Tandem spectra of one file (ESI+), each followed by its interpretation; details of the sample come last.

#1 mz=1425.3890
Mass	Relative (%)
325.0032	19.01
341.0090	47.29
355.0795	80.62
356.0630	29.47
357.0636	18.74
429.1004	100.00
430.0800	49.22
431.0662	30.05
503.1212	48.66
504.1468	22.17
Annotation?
Likely siloxane background ion. This scan alone may not settle the call. Confidence 0.93. RT 26.5 min.

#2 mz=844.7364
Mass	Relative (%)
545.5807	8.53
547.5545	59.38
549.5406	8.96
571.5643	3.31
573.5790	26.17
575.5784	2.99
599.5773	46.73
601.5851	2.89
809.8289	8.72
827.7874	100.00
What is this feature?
Tentative composition C53H98NO6+. RT 26.6 min.

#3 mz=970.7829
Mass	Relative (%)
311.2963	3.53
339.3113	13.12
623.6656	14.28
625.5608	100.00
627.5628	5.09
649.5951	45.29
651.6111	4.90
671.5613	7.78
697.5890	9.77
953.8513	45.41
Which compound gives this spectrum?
Tentative composition C63H104NO6+. RT 26.6 min.

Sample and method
Organism: Homo sapiens
Method: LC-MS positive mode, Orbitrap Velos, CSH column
Extract: modified Folch chloroform/methanol
Material: plasma
Study: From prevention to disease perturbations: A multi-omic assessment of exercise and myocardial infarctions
